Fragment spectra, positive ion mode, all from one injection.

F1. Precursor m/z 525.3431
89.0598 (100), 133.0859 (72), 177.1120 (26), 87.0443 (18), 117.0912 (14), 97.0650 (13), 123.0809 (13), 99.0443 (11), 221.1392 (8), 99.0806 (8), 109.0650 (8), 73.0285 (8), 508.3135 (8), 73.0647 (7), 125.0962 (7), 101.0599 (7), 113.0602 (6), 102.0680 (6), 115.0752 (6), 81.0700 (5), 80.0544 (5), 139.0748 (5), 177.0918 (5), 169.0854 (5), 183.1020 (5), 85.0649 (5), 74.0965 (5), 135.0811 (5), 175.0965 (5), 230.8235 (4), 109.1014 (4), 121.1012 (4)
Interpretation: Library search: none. Tentative formulas, best first: C29H49O8+ 0.75. Assuming C29H49O8+: fragment formulas: 183.1020 C10H15O3+, 177.0918 C11H13O2+, 175.0965 C8H15O4+, 169.0854 C9H13O3+, 139.0748 C8H11O2+, 135.0811 C9H11O+, 125.0962 C8H13O+, 123.0809 C8H11O+, 121.1012 C9H13+, 117.0912 C6H13O2+, 115.0752 C6H11O2+, 113.0602 C6H9O2+, 109.1014 C8H13+, 109.0650 C7H9O+, 101.0599 C5H9O2+, 99.0806 C6H11O+, 99.0443 C5H7O2+, 97.0650 C6H9O+, 87.0443 C4H7O2+, 85.0649 C5H9O+, 81.0700 C6H9+, 73.0647 C4H9O+, 73.0285 C3H5O2+. It comes off at 272 s.

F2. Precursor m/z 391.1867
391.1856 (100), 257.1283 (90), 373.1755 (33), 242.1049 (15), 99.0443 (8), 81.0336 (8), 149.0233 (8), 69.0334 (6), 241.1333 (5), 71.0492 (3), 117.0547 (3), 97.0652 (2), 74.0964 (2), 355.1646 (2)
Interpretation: Ion C20H27N2O6+, likely [M+H]+ of C20H26N2O6; structure open. Confidence 0.77. It comes off at 272 s.
Annotated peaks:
  69.0334 C4H5O+
  81.0336 C5H5O+
  99.0443 C5H7O2+
  149.0233 C8H5O3+
  241.1333 C15H17N2O+
  242.1049 C14H14N2O2+•
  257.1283 C15H17N2O2+
  373.1755 C20H25N2O5+ loss of H2O
  391.1856 precursor

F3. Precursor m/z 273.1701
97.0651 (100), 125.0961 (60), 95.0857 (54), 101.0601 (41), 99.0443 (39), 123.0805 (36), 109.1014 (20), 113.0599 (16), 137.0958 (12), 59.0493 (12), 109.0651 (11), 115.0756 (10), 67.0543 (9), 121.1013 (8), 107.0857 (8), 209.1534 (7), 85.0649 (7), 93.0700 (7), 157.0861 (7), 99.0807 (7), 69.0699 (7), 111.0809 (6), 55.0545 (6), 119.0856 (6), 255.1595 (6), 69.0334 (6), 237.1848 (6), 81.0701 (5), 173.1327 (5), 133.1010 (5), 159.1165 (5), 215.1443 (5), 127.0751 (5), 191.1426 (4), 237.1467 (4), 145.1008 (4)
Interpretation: Ion C14H25O5+, likely [M+H]+ of C14H24O5; structure open. A better scan would help confirm this. Confidence 0.81. It comes off at 272 s.
Annotated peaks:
  55.0545 C4H7+
  59.0493 C3H7O+
  67.0543 C5H7+
  69.0334 C4H5O+
  69.0699 C5H9+
  81.0701 C6H9+
  85.0649 C5H9O+
  93.0700 C7H9+
  95.0857 C7H11+
  97.0651 C6H9O+
  99.0443 C5H7O2+
  99.0807 C6H11O+
  101.0601 C5H9O2+
  107.0857 C8H11+
  109.0651 C7H9O+
  109.1014 C8H13+
  111.0809 C7H11O+
  113.0599 C6H9O2+
  115.0756 C6H11O2+
  119.0856 C9H11+
  121.1013 C9H13+
  123.0805 C8H11O+
  125.0961 C8H13O+
  127.0751 C7H11O2+
  133.1010 C10H13+
  137.0958 C9H13O+
  145.1008 C11H13+
  157.0861 C8H13O3+
  159.1165 C12H15+
  173.1327 C13H17+
  191.1426 C13H19O+ loss of CH6O4
  209.1534 C13H21O2+ loss of CH2O2 + H2O
  255.1595 C14H23O4+ loss of H2O

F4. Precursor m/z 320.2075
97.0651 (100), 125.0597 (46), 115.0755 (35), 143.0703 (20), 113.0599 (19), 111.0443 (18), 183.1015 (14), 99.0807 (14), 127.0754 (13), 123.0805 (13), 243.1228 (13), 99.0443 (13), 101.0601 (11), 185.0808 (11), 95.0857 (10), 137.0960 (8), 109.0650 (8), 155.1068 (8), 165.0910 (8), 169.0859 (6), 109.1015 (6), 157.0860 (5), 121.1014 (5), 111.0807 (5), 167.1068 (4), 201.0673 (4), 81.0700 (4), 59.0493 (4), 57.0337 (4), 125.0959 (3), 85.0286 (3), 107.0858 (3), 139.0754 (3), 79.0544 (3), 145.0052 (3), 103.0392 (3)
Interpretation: Ion C15H30NO6+, likely [M+NH4]+ of C15H26O6; structure open. Confidence 0.80. It comes off at 273 s.
Annotated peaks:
  95.0857 C7H11+
  97.0651 C6H9O+
  99.0443 C5H7O2+
  99.0807 C6H11O+
  101.0601 C5H9O2+
  109.0650 C7H9O+
  109.1015 C8H13+
  111.0443 C6H7O2+
  111.0807 C7H11O+
  113.0599 C6H9O2+
  115.0755 C6H11O2+
  121.1014 C9H13+
  123.0805 C8H11O+
  125.0597 C7H9O2+
  127.0754 C7H11O2+
  137.0960 C9H13O+
  143.0703 C7H11O3+
  155.1068 C9H15O2+
  157.0860 C8H13O3+
  165.0910 C10H13O2+
  167.1068 C10H15O2+
  169.0859 C9H13O3+
  243.1228 C12H19O5+ loss of C3H11NO

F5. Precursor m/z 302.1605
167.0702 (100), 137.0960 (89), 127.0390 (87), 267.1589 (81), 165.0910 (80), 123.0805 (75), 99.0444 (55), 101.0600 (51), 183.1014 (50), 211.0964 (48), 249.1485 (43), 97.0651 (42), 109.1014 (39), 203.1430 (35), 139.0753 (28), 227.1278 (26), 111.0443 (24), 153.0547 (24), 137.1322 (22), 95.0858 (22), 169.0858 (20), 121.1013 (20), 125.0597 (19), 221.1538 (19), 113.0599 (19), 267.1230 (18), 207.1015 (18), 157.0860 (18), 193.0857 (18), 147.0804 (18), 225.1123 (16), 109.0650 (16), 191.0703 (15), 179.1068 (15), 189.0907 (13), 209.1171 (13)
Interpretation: Ion C14H24NO6+, likely [M+NH4]+ of C14H20O6; structure open. A better scan would help confirm this. Confidence 0.82. It comes off at 274 s.
Annotated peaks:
  95.0858 C7H11+
  97.0651 C6H9O+
  99.0444 C5H7O2+
  101.0600 C5H9O2+
  109.0650 C7H9O+
  109.1014 C8H13+
  111.0443 C6H7O2+
  113.0599 C6H9O2+
  121.1013 C9H13+
  123.0805 C8H11O+
  125.0597 C7H9O2+
  127.0390 C6H7O3+
  137.0960 C9H13O+
  137.1322 C10H17+
  139.0753 C8H11O2+
  147.0804 C10H11O+
  153.0547 C8H9O3+
  157.0860 C8H13O3+
  165.0910 C10H13O2+
  167.0702 C9H11O3+
  169.0858 C9H13O3+
  179.1068 C11H15O2+
  183.1014 C10H15O3+
  189.0907 C12H13O2+
  191.0703 C11H11O3+
  193.0857 C11H13O3+
  207.1015 C12H15O3+ loss of C2H9NO3
  209.1171 C12H17O3+ loss of C2H7NO3
  211.0964 C11H15O4+ loss of C3H9NO2
  225.1123 C12H17O4+ loss of C2H7NO2
  227.1278 C12H19O4+ loss of C2H5NO2
  267.1230 C14H19O5+ loss of H2O + NH3

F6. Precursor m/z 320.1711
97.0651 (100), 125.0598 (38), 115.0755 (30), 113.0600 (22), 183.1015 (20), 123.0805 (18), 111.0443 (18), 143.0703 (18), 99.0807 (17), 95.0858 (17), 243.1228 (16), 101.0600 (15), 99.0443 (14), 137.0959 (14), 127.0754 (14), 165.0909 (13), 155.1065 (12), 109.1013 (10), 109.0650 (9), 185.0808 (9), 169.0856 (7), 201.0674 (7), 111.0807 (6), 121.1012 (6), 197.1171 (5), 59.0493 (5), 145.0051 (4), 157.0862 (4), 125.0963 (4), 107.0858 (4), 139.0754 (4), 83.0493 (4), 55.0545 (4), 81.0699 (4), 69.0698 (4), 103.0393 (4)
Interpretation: Ion C14H26NO7+, likely [M+NH4]+ of C14H22O7; structure open. Confidence 0.90. It comes off at 275 s.
Annotated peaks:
  59.0493 C3H7O+
  95.0858 C7H11+
  97.0651 C6H9O+
  99.0443 C5H7O2+
  99.0807 C6H11O+
  101.0600 C5H9O2+
  107.0858 C8H11+
  109.0650 C7H9O+
  109.1013 C8H13+
  111.0443 C6H7O2+
  111.0807 C7H11O+
  113.0600 C6H9O2+
  115.0755 C6H11O2+
  121.1012 C9H13+
  123.0805 C8H11O+
  125.0598 C7H9O2+
  125.0963 C8H13O+
  127.0754 C7H11O2+
  137.0959 C9H13O+
  139.0754 C8H11O2+
  143.0703 C7H11O3+
  155.1065 C9H15O2+
  157.0862 C8H13O3+
  165.0909 C10H13O2+
  169.0856 C9H13O3+
  183.1015 C10H15O3+
  185.0808 C9H13O4+
  197.1171 C11H17O3+
  243.1228 C12H19O5+ loss of C2H7NO2

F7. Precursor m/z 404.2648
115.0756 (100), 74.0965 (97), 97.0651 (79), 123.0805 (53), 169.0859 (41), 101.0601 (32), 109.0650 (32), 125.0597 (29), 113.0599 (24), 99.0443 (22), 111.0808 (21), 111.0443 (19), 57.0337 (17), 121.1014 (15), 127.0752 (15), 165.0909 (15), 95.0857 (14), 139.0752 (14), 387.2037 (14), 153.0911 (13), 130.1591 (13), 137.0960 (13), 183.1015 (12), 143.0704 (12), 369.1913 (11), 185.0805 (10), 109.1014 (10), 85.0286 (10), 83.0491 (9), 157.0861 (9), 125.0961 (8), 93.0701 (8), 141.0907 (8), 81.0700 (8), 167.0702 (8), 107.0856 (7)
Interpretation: Best ion formula, uncertain: C20H38NO7+. Confidence 0.83. It comes off at 277 s.
Annotated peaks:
  57.0337 C3H5O+
  81.0700 C6H9+
  83.0491 C5H7O+
  85.0286 C4H5O2+
  93.0701 C7H9+
  95.0857 C7H11+
  97.0651 C6H9O+
  99.0443 C5H7O2+
  101.0601 C5H9O2+
  107.0856 C8H11+
  109.0650 C7H9O+
  109.1014 C8H13+
  111.0443 C6H7O2+
  111.0808 C7H11O+
  113.0599 C6H9O2+
  115.0756 C6H11O2+
  121.1014 C9H13+
  123.0805 C8H11O+
  125.0597 C7H9O2+
  125.0961 C8H13O+
  127.0752 C7H11O2+
  137.0960 C9H13O+
  139.0752 C8H11O2+
  141.0907 C8H13O2+
  143.0704 C7H11O3+
  153.0911 C9H13O2+
  157.0861 C8H13O3+
  165.0909 C10H13O2+
  167.0702 C9H11O3+
  169.0859 C9H13O3+
  183.1015 C10H15O3+
  185.0805 C9H13O4+

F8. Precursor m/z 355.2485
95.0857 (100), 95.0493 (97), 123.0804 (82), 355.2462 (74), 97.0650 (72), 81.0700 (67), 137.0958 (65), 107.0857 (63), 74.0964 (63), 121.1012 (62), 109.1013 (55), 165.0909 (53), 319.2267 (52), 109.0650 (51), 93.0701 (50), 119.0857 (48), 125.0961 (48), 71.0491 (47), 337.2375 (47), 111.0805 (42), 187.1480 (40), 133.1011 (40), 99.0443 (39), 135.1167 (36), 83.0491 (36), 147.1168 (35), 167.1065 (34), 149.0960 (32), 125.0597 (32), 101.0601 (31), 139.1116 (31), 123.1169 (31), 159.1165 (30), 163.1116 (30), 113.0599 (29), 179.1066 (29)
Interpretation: Ion C20H35O5+, likely [M+H]+ of C20H34O5; structure open. Confidence 0.85. It comes off at 278 s.
Annotated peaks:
  71.0491 C4H7O+
  81.0700 C6H9+
  83.0491 C5H7O+
  93.0701 C7H9+
  95.0493 C6H7O+
  95.0857 C7H11+
  97.0650 C6H9O+
  99.0443 C5H7O2+
  101.0601 C5H9O2+
  107.0857 C8H11+
  109.0650 C7H9O+
  109.1013 C8H13+
  111.0805 C7H11O+
  113.0599 C6H9O2+
  119.0857 C9H11+
  121.1012 C9H13+
  123.0804 C8H11O+
  123.1169 C9H15+
  125.0597 C7H9O2+
  125.0961 C8H13O+
  133.1011 C10H13+
  135.1167 C10H15+
  137.0958 C9H13O+
  139.1116 C9H15O+
  147.1168 C11H15+
  149.0960 C10H13O+
  159.1165 C12H15+
  163.1116 C11H15O+
  165.0909 C10H13O2+
  167.1065 C10H15O2+
  179.1066 C11H15O2+
  187.1480 C14H19+
  319.2267 C20H31O3+ loss of 2 H2O
  337.2375 C20H33O4+ loss of H2O
  355.2462 precursor

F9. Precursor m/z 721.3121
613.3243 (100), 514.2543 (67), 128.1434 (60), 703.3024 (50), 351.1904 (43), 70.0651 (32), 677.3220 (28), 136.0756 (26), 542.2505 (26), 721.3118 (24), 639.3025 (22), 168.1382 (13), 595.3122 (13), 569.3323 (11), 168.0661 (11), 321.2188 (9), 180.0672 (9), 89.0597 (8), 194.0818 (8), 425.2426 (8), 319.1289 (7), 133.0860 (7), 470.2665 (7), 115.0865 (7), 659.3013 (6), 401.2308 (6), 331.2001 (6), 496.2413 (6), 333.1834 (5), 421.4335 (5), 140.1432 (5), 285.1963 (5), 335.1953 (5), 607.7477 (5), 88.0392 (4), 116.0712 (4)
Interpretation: Best ion formula, uncertain: C34H49N4O11S+. Confidence 0.79. It comes off at 281 s.
Annotated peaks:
  70.0651 C4H8N+
  88.0392 C3H6NO2+
  89.0597 C4H9O2+
  115.0865 C5H11N2O+
  116.0712 C5H10NO2+
  128.1434 C8H18N+
  133.0860 C6H13O3+
  136.0756 C8H10NO+
  140.1432 C9H18N+
  168.0661 C8H10NO3+
  168.1382 C10H18NO+
  194.0818 C10H12NO3+
  285.1963 C18H25N2O+
  321.2188 C18H29N2O3+
  331.2001 C19H27N2O3+
  335.1953 C18H27N2O4+
  496.2413 C31H34N3OS+
  677.3220 C33H49N4O9S+ loss of CO2
  703.3024 C34H47N4O10S+ loss of H2O
  721.3118 precursor

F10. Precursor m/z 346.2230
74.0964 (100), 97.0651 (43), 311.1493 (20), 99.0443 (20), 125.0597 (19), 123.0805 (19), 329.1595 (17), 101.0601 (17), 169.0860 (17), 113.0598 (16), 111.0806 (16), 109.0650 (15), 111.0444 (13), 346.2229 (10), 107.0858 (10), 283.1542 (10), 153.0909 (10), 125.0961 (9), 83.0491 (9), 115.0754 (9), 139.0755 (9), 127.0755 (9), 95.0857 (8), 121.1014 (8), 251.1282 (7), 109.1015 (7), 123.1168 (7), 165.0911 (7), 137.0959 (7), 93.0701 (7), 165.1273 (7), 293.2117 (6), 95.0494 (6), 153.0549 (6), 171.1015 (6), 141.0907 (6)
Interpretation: Best ion formula, uncertain: C17H32NO6+. A better scan would help confirm this. Confidence 0.78. It comes off at 282 s.
Annotated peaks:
  83.0491 C5H7O+
  93.0701 C7H9+
  95.0494 C6H7O+
  95.0857 C7H11+
  97.0651 C6H9O+
  99.0443 C5H7O2+
  101.0601 C5H9O2+
  107.0858 C8H11+
  109.0650 C7H9O+
  109.1015 C8H13+
  111.0444 C6H7O2+
  111.0806 C7H11O+
  113.0598 C6H9O2+
  115.0754 C6H11O2+
  121.1014 C9H13+
  123.0805 C8H11O+
  123.1168 C9H15+
  125.0597 C7H9O2+
  125.0961 C8H13O+
  127.0755 C7H11O2+
  137.0959 C9H13O+
  139.0755 C8H11O2+
  141.0907 C8H13O2+
  153.0549 C8H9O3+
  153.0909 C9H13O2+
  165.0911 C10H13O2+
  165.1273 C11H17O+
  169.0860 C9H13O3+
  171.1015 C9H15O3+
  251.1282 C14H19O4+ loss of C3H13NO2
  283.1542 C15H23O5+ loss of C2H9NO
  346.2229 precursor

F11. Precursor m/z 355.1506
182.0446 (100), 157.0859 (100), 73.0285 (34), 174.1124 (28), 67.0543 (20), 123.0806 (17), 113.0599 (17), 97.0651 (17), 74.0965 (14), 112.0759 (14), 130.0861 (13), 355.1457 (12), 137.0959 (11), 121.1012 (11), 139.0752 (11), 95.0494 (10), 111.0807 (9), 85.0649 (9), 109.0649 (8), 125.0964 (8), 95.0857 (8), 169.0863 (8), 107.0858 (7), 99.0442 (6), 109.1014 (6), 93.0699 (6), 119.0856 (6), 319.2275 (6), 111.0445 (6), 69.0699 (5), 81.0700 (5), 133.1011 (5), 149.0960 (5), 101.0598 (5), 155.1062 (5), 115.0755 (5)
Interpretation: Best ion formula, uncertain: C16H23N2O7+. Another ion of the same compound would help confirm this. Confidence 0.53. It comes off at 282 s.
Annotated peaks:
  67.0543 C5H7+
  69.0699 C5H9+
  73.0285 C3H5O2+
  74.0965 C4H12N+
  81.0700 C6H9+
  85.0649 C5H9O+
  93.0699 C7H9+
  95.0494 C6H7O+
  95.0857 C7H11+
  97.0651 C6H9O+
  99.0442 C5H7O2+
  101.0598 C5H9O2+
  107.0858 C8H11+
  109.0649 C7H9O+
  109.1014 C8H13+
  111.0445 C6H7O2+
  111.0807 C7H11O+
  112.0759 C6H10NO+
  113.0599 C6H9O2+
  115.0755 C6H11O2+
  119.0856 C9H11+
  121.1012 C9H13+
  123.0806 C8H11O+
  125.0964 C8H13O+
  130.0861 C6H12NO2+
  133.1011 C10H13+
  137.0959 C9H13O+
  139.0752 C8H11O2+
  149.0960 C10H13O+
  155.1062 C9H15O2+
  157.0859 C8H13O3+
  169.0863 C9H13O3+
  174.1124 C8H16NO3+
  182.0446 C8H8NO4+

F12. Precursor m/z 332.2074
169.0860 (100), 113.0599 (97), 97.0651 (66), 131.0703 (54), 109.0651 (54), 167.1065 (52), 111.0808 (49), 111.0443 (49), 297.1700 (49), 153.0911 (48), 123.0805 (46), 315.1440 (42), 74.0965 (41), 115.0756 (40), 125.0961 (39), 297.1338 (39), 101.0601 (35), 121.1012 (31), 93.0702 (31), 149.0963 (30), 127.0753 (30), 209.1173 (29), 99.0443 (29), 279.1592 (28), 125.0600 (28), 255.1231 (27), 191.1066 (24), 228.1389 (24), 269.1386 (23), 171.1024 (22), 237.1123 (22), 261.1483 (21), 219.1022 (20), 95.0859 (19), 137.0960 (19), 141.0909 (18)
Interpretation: Best ion formula, uncertain: C16H30NO6+. Confidence 0.79. It comes off at 283 s.
Annotated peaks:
  93.0702 C7H9+
  95.0859 C7H11+
  97.0651 C6H9O+
  99.0443 C5H7O2+
  101.0601 C5H9O2+
  109.0651 C7H9O+
  111.0443 C6H7O2+
  111.0808 C7H11O+
  113.0599 C6H9O2+
  115.0756 C6H11O2+
  121.1012 C9H13+
  123.0805 C8H11O+
  125.0600 C7H9O2+
  125.0961 C8H13O+
  127.0753 C7H11O2+
  131.0703 C6H11O3+
  137.0960 C9H13O+
  141.0909 C8H13O2+
  149.0963 C10H13O+
  153.0911 C9H13O2+
  167.1065 C10H15O2+
  169.0860 C9H13O3+
  171.1024 C9H15O3+
  219.1022 C13H15O3+
  228.1389 C15H18NO+
  237.1123 C13H17O4+ loss of C3H13NO2
  255.1231 C13H19O5+ loss of C3H11NO
  261.1483 C16H21O3+ loss of H9NO3
  269.1386 C14H21O5+ loss of C2H9NO
  279.1592 C16H23O4+ loss of 2 H2O + NH3
  297.1700 C16H25O5+ loss of H2O + NH3

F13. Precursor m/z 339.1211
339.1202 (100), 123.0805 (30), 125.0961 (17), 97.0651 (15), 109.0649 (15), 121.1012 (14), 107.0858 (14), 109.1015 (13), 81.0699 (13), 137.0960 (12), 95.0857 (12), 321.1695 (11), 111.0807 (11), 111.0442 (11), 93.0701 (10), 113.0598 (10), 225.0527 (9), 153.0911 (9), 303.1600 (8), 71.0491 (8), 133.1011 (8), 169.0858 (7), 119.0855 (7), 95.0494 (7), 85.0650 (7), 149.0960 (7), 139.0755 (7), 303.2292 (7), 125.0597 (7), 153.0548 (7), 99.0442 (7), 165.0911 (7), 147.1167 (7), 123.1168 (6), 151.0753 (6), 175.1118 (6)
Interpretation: Ion C15H24KO6+, likely [M+K]+ of C15H24O6; structure open. Confidence 0.78. It comes off at 285 s.
Annotated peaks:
  71.0491 C4H7O+
  81.0699 C6H9+
  85.0650 C5H9O+
  93.0701 C7H9+
  95.0494 C6H7O+
  95.0857 C7H11+
  97.0651 C6H9O+
  99.0442 C5H7O2+
  107.0858 C8H11+
  109.0649 C7H9O+
  109.1015 C8H13+
  111.0442 C6H7O2+
  111.0807 C7H11O+
  113.0598 C6H9O2+
  119.0855 C9H11+
  121.1012 C9H13+
  123.0805 C8H11O+
  123.1168 C9H15+
  125.0597 C7H9O2+
  125.0961 C8H13O+
  133.1011 C10H13+
  137.0960 C9H13O+
  139.0755 C8H11O2+
  147.1167 C11H15+
  149.0960 C10H13O+
  151.0753 C9H11O2+
  153.0548 C8H9O3+
  153.0911 C9H13O2+
  165.0911 C10H13O2+
  169.0858 C9H13O3+
  175.1118 C12H15O+
  225.0527 C9H14KO4+
  339.1202 precursor

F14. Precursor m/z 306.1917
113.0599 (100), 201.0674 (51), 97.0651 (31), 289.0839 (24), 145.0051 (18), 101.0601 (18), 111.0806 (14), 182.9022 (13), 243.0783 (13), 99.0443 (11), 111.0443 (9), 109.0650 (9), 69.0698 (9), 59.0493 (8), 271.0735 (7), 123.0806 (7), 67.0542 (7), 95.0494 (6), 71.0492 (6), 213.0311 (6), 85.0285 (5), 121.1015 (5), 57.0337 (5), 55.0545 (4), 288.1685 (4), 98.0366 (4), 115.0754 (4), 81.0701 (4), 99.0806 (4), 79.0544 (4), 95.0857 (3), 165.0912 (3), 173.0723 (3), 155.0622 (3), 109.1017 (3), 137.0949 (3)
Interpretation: Ion C14H28NO6+, likely [M+NH4]+ of C14H24O6; structure open. Confidence 0.80. It comes off at 287 s.
Annotated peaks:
  55.0545 C4H7+
  57.0337 C3H5O+
  59.0493 C3H7O+
  67.0542 C5H7+
  69.0698 C5H9+
  71.0492 C4H7O+
  85.0285 C4H5O2+
  95.0494 C6H7O+
  97.0651 C6H9O+
  99.0443 C5H7O2+
  101.0601 C5H9O2+
  109.0650 C7H9O+
  111.0443 C6H7O2+
  111.0806 C7H11O+
  113.0599 C6H9O2+
  121.1015 C9H13+
  123.0806 C8H11O+

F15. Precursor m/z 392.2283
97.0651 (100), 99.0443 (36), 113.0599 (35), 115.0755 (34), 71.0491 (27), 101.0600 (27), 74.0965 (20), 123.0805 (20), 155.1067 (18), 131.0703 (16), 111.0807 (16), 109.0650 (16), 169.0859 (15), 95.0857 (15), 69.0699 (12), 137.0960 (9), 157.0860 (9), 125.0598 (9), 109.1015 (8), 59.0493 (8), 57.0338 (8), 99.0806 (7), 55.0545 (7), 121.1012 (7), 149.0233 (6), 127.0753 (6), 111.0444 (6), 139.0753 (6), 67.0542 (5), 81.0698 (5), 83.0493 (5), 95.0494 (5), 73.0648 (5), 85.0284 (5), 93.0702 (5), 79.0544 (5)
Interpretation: Best ion formula, uncertain: C18H34NO8+. Confidence 0.64. It comes off at 289 s.
Annotated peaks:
  55.0545 C4H7+
  57.0338 C3H5O+
  59.0493 C3H7O+
  67.0542 C5H7+
  69.0699 C5H9+
  71.0491 C4H7O+
  73.0648 C4H9O+
  79.0544 C6H7+
  81.0698 C6H9+
  83.0493 C5H7O+
  85.0284 C4H5O2+
  93.0702 C7H9+
  95.0494 C6H7O+
  95.0857 C7H11+
  97.0651 C6H9O+
  99.0443 C5H7O2+
  99.0806 C6H11O+
  101.0600 C5H9O2+
  109.0650 C7H9O+
  109.1015 C8H13+
  111.0444 C6H7O2+
  111.0807 C7H11O+
  113.0599 C6H9O2+
  115.0755 C6H11O2+
  121.1012 C9H13+
  123.0805 C8H11O+
  125.0598 C7H9O2+
  127.0753 C7H11O2+
  131.0703 C6H11O3+
  137.0960 C9H13O+
  139.0753 C8H11O2+
  149.0233 C8H5O3+
  155.1067 C9H15O2+
  157.0860 C8H13O3+
  169.0859 C9H13O3+

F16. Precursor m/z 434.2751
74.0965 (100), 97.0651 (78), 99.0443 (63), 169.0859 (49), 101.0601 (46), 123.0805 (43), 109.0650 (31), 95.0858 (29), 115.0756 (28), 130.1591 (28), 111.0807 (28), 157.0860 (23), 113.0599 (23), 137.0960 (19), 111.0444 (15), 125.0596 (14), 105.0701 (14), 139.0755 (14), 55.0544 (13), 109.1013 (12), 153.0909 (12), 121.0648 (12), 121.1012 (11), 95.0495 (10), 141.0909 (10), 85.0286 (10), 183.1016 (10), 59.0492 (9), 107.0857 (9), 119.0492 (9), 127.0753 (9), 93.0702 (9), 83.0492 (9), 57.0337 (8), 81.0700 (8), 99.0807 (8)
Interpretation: Best ion formula, uncertain: C21H40NO8+. Confidence 0.89. It comes off at 291 s.
Annotated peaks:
  55.0544 C4H7+
  57.0337 C3H5O+
  59.0492 C3H7O+
  81.0700 C6H9+
  83.0492 C5H7O+
  85.0286 C4H5O2+
  93.0702 C7H9+
  95.0495 C6H7O+
  95.0858 C7H11+
  97.0651 C6H9O+
  99.0443 C5H7O2+
  99.0807 C6H11O+
  101.0601 C5H9O2+
  105.0701 C8H9+
  107.0857 C8H11+
  109.0650 C7H9O+
  109.1013 C8H13+
  111.0444 C6H7O2+
  111.0807 C7H11O+
  113.0599 C6H9O2+
  115.0756 C6H11O2+
  119.0492 C8H7O+
  121.0648 C8H9O+
  121.1012 C9H13+
  123.0805 C8H11O+
  125.0596 C7H9O2+
  127.0753 C7H11O2+
  137.0960 C9H13O+
  139.0755 C8H11O2+
  141.0909 C8H13O2+
  153.0909 C9H13O2+
  157.0860 C8H13O3+
  169.0859 C9H13O3+
  183.1016 C10H15O3+

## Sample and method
Species named by the depositors: Cyanobacteria
Acquired on: Q Exactive
Preparation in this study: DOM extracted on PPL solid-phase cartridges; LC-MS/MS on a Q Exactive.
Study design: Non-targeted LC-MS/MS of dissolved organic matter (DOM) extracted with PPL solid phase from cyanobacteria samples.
Material: dissolved organic matter PPL extract
Extract: PPL solid phase extraction
Project: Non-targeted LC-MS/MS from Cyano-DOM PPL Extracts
